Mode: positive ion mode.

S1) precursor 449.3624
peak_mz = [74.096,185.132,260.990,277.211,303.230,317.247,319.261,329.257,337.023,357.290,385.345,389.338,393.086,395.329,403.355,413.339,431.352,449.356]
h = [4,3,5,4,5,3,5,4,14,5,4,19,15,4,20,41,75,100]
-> Precursor loses H2O to 431.352, 2 H2O to 413.339, CH2O2 to 403.355. Formula candidates: C28H49O4+ (score 0.94, explains 56%). Top candidate: [M+H]+ of C28H48O4. If C28H49O4+: fragments: 431.352 C28H47O3+, 413.339 C28H45O2+, 403.355 C27H47O2+, 395.329 C28H43O+, 385.345 C27H45O+, 319.261 C21H35O2+, 317.247 C21H33O2+, 303.230 C20H31O2+, 185.132 C14H17+. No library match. Eluted at 56 s.

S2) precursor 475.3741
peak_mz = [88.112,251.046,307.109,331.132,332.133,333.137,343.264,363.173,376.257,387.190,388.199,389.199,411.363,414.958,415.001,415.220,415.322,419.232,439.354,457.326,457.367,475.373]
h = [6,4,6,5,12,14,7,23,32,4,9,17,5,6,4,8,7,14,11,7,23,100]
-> Precursor loses 2 H2O to 439.354. Low-mass fragments fit 88.112 C5H14N+. No formula scored well. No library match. Eluted at 56 s.

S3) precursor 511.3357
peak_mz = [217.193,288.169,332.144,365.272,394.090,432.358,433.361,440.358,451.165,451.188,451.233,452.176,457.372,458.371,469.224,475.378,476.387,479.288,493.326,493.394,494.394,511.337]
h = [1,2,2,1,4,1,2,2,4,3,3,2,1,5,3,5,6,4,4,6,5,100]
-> Precursor loses H2O to 493.326. No formula scored well. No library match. Eluted at 57 s.

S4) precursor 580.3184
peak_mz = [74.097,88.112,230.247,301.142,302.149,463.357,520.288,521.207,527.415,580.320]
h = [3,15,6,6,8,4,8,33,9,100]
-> Low-mass fragments fit 88.112 C5H14N+, 74.097 C4H12N+. No formula scored well. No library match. Eluted at 57 s.

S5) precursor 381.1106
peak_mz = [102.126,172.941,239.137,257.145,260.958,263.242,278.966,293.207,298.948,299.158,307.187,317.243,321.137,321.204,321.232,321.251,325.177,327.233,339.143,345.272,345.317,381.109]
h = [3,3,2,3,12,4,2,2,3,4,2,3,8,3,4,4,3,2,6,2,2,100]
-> Best ion formula, uncertain: C20H22KO5+. Another ion of the same compound would help confirm this. Eluted at 58 s.

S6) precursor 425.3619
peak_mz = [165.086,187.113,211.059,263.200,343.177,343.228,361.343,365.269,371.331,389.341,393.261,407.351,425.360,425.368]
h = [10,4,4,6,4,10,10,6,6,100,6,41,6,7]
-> Ion C26H49O4+, likely [M+H]+ of C26H48O4; structure open. Confidence 0.80. Eluted at 61 s.
Peaks:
  187.113 C13H15O+
  371.331 C26H43O+ (loss of 3 H2O)
  389.341 C26H45O2+ (loss of 2 H2O)
  407.351 C26H47O3+ (loss of H2O)
  425.360 precursor

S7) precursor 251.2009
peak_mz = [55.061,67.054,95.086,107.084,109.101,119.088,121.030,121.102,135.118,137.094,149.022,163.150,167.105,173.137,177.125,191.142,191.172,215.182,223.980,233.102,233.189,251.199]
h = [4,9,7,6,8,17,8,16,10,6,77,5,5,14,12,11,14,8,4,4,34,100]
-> Best ion formula, uncertain: C16H27O2+. Eluted at 65 s.

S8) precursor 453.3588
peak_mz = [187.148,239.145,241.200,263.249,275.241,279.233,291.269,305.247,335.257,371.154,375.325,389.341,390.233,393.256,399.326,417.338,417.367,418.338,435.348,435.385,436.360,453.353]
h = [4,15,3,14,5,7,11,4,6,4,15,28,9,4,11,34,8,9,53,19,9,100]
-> Best ion formula, uncertain: C27H49O5+. Confidence 0.80. Eluted at 66 s.
Peaks:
  187.148 C14H19+
  279.233 C18H31O2+ (loss of C9H18O3)
  291.269 C20H35O+ (loss of C7H14O4)
  305.247 C20H33O2+ (loss of C7H16O3)
  335.257 C21H35O3+ (loss of C6H14O2)
  375.325 C25H43O2+ (loss of C2H6O3)
  389.341 C26H45O2+ (loss of CH2O2 + H2O)
  399.326 C27H43O2+ (loss of 3 H2O)
  417.338 C27H45O3+ (loss of 2 H2O)
  435.348 C27H47O4+ (loss of H2O)
  453.353 precursor

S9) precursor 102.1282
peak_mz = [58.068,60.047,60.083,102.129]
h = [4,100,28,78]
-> Best ion formula, uncertain: C6H16N+. Some main peaks are unassigned, so the spectrum may be mixed. Eluted at 68 s.

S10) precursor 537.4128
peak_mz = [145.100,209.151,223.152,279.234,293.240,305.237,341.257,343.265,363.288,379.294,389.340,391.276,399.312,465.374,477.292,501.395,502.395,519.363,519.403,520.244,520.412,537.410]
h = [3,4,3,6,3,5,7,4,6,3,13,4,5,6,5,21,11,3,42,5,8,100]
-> Precursor loses H2O to 519.403, 2 H2O to 501.395. No formula scored well. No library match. Eluted at 70 s.

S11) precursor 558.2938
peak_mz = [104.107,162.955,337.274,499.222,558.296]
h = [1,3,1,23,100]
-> Likely the lipid LPC 18:2 (C26H50NO7P, [M+K]+). Confidence 0.76. Eluted at 74 s.
Peaks:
  104.107 C5H14NO+
  162.955 C2H5KO4P+
  337.274 C21H37O3+
  499.222 C23H41KO7P+ (loss of C3H9N)
  558.296 precursor

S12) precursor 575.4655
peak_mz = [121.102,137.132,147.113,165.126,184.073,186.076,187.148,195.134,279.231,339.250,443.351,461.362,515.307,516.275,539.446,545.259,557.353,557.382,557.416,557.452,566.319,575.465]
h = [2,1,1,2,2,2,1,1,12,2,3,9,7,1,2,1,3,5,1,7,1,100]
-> Best ion formula, uncertain: C36H63O5+. Confidence 0.54. Eluted at 79 s.
Peaks:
  137.132 C10H17+
  184.073 C9H12O4+•
  187.148 C14H19+
  279.231 C18H31O2+
  443.351 C29H47O3+ (loss of C7H16O2)
  461.362 C29H49O4+ (loss of C7H14O)
  539.446 C36H59O3+ (loss of 2 H2O)
  557.452 C36H61O4+ (loss of H2O)
  575.465 precursor

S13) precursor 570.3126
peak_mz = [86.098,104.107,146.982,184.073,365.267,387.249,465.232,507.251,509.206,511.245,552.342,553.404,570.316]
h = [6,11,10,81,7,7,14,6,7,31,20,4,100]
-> Best ion formula, uncertain: C27H50NNaO8P+. Another ion of the same compound would help confirm this. Confidence 0.80. Eluted at 82 s.
Peaks:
  104.107 C5H14NO+
  146.982 C2H5NaO4P+
  511.245 C24H41NaO8P+ (loss of C3H9N)
  570.316 precursor

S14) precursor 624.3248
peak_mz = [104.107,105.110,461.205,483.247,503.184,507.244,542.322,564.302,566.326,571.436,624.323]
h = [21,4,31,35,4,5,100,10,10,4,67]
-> A weak lead: PC 22:4;O, C30H52NO9P, [M+Na]+. Confidence 0.62. Eluted at 82 s.
Peaks:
  104.107 C5H14NO+
  461.205 C23H35NaO6P+ (loss of C7H17NO3)
  564.302 C28H48NNaO7P+ (loss of C2H4O2)
  624.323 precursor

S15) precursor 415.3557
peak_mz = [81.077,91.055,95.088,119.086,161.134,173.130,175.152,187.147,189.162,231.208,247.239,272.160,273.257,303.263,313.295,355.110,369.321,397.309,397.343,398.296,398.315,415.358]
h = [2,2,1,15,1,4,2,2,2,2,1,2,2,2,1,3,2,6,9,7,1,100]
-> Best ion formula, uncertain: C28H47O2+. Eluted at 88 s.

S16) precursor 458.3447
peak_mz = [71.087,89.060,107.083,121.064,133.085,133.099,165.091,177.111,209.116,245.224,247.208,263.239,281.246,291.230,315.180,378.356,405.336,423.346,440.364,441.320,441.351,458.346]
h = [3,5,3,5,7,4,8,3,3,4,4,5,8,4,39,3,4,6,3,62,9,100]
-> Best ion formula, uncertain: C25H48NO6+. Confidence 0.67. Eluted at 91 s.
Chance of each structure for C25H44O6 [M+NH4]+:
  CCCCCCCCCc1ccc(OCCOCCOCCOCCOCCO)cc1 (21%)
  CCCCCCC(C)(C)c1ccc(OCCOCCOCCOCCOCCO)cc1 (15%)
  other (64%)
Peaks:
  121.064 C8H9O+
  165.091 C10H13O2+
  209.116 C12H17O3+
  281.246 C18H33O2+ (loss of C7H15NO4)
  315.180 C16H27O6+ (loss of C9H21N)
  441.320 C25H45O6+ (loss of NH3)
  458.346 precursor

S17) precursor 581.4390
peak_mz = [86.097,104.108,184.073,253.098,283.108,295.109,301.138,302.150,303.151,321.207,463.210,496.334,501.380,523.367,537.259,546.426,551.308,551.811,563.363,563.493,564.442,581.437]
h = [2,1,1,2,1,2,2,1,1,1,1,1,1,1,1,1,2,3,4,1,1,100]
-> Low-mass fragments fit 104.108 C5H14NO+, 86.097 C5H12N+. Commonly read as 104.108 (choline), though other structures fit. No formula scored well. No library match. Eluted at 92 s.

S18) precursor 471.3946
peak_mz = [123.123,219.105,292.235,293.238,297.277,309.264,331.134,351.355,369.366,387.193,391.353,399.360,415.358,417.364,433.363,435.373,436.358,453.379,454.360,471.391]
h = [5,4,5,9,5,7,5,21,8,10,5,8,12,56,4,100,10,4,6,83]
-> Best ion formula, uncertain: C28H53O5+. The selected precursor is its M+2 isotope peak. Eluted at 93 s.

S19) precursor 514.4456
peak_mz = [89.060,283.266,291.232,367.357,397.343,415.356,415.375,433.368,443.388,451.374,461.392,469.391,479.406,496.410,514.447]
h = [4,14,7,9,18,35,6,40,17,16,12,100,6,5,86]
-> Formula candidates: C30H60NO5+ (score 0.82, explains 69%). If C30H60NO5+: main product ions: 479.406 C30H55O4+, 469.391 C28H53O5+, 443.388 C30H51O2+, 433.368 C28H49O3+, 415.375 C25H51O4+, 415.356 C28H47O2+, 397.343 C28H45O+, 367.357 C24H47O2+. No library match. Eluted at 94 s.

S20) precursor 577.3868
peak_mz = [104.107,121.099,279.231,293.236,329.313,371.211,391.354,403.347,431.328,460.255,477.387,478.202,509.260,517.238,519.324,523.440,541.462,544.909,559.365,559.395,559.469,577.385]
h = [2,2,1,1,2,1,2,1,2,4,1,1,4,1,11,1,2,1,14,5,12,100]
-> Best ion formula, uncertain: C32H58KO6+. Another ion of the same compound would help confirm this. Eluted at 95 s.

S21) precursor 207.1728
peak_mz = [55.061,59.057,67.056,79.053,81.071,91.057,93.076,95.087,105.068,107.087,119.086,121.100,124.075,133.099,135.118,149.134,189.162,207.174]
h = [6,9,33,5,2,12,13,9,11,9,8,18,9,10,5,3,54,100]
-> Best ion formula, uncertain: C14H23O+. This spectrum alone may not be enough to confirm it. Eluted at 109 s.

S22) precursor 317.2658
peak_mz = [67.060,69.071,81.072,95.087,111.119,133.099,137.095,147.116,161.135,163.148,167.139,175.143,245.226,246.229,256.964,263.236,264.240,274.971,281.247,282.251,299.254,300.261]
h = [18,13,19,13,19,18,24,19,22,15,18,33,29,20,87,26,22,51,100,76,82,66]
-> Precursor loses H2O to 299.254. No formula scored well. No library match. Eluted at 109 s.

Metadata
Organism or sample type: Homo sapiens
Preparation in this study: Serum lipid extraction.
This injection: method: LC-QTOF positive mode; material: serum; clinical group: benign multiple sclerosis
Study: Metabolomics Workbench ST000688 - GNPS - Biomarkers for different types of Multiple Scelerosis (MS) (BMS vs SPMS lipidomics)
